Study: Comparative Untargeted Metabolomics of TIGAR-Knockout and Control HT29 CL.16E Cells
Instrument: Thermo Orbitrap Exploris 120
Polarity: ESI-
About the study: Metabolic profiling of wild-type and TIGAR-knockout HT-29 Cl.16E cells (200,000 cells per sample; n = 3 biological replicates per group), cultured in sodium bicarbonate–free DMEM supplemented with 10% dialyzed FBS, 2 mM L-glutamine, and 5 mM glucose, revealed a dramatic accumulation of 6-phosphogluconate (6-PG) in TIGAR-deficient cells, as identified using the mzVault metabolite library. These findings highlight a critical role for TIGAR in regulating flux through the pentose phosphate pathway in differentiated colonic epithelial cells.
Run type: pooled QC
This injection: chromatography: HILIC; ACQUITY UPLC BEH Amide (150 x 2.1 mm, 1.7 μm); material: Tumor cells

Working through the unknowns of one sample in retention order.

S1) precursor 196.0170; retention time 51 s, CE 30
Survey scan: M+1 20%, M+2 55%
strong (>30%): 125.0163 [C7H6Cl-] 152.0271 [C8H7ClN-] 178.9837
medium (5-30%): 78.9188 80.9651 109.9423 111.9377 126.0560 153.0312 154.9473 196.0163 [precursor]
weak (<5%): 60.0391 96.9693 123.0567 124.0409 [C6H6NO2-] 153.0920
Annotation: Ion formula probably C9H7ClNO2-. (p = 0.65)

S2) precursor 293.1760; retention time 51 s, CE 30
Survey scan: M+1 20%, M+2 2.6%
strong (>30%): 220.1470 [C14H20O2-•] 221.1547 [C14H21O2-] 236.1055 [C13H16O4-•]
medium (5-30%): 71.0138 [C3H3O2-] 202.0788 222.1582 237.1093 293.1793 [precursor]
weak (<5%): 96.9602 192.1156 203.0869
Annotation: [M-H]- of C17H26O4; a weak lead is CC(C)(C)C1=CC(O)(CCC(=O)O)C=C(C(C)(C)C)C1=O or something close to it. (p = 0.51).
Candidates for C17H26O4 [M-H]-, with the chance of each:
CC(C)(C)C1=CC(O)(CCC(=O)O)C=C(C(C)(C)C)C1=O 0.45
2-(3,5-ditert-butyl-4-hydroxyphenoxy)propanoic acid, CC(Oc1cc(C(C)(C)C)c(O)c(C(C)(C)C)c1)C(=O)O 0.10
other 0.45

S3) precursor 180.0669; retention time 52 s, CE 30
strong (>30%): 115.0037 137.0607 [C8H9O2-]
medium (5-30%): 65.0397 [C5H5-] 71.0139 [C3H3O2-] 78.9187 99.9258 109.0294 [C6H5O2-] 137.0354 152.0355 [C7H6NO3-]
weak (<5%): 41.9985 61.9884 65.9985 66.0097 79.9574 80.9169 80.9652 113.0358 136.0265 136.0401 [C7H6NO2-] 137.0108 153.0195 180.0646 [precursor]
Annotation: Ion formula probably C9H10NO3-. (p = 0.79)

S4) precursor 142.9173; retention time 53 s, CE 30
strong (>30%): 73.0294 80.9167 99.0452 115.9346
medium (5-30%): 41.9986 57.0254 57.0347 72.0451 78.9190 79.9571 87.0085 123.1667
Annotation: No confident match or formula.

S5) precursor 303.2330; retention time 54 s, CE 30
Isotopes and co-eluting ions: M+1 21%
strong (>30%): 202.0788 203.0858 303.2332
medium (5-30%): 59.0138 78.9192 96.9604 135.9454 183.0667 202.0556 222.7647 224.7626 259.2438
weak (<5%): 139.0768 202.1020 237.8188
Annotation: Ion formula probably C20H31O2-. Much of the strong signal is not assigned to this ion.

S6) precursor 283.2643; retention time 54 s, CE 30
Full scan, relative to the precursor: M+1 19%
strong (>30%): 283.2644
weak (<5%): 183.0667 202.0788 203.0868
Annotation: Ion formula probably C18H35O2-.

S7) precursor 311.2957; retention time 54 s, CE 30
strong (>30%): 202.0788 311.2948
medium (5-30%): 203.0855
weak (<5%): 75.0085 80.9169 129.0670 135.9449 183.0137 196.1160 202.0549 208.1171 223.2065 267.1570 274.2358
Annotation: Ion C20H39O2-, likely [M-H]- of C20H40O2; structure open. The spectrum may be mixed.

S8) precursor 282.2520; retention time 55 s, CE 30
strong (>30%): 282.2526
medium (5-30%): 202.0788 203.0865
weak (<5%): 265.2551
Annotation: The ion is C18H33O2-. What was isolated is the M+1 isotope of that ion.

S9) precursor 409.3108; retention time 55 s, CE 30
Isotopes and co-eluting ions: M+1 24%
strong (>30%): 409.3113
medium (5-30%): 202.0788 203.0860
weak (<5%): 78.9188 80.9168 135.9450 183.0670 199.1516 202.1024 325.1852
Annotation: Ranked ion formulas (unconfirmed): C20H45N2O4S-, score 0.26.

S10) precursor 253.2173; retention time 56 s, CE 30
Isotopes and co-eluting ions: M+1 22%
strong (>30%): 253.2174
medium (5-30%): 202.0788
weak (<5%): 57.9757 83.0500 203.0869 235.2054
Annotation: The ion is C16H29O2-.

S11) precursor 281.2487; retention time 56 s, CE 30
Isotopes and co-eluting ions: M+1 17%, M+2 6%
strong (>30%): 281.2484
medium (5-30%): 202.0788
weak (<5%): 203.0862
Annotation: The ion is C18H33O2-.

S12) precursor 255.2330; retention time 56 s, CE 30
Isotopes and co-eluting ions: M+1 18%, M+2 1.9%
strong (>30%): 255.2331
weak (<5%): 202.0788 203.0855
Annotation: Ion C16H31O2-, likely [M-H]- of C16H32O2; structure open.

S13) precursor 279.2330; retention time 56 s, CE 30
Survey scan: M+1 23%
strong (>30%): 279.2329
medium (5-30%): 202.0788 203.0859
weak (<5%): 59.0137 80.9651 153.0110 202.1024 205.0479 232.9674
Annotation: Ion C18H31O2-, likely [M-H]- of C18H32O2; structure open.

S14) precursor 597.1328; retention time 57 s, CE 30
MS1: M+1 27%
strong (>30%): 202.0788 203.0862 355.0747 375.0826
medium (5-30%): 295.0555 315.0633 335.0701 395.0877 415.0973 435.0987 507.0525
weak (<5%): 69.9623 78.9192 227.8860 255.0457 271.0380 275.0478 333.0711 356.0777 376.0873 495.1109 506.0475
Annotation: Ranked ion formulas (unconfirmed): C24H29N4O10S2-, score 0.08.

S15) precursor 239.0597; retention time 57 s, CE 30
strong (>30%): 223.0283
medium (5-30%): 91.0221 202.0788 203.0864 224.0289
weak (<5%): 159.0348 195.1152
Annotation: Ranked ion formulas (unconfirmed): C8H15O6S-, score 0.54. If right, neutral C8H16O6S, [M-H]-. If C8H15O6S-: main product ions: 223.0283 C7H11O6S-, 91.0221 C3H7OS-.
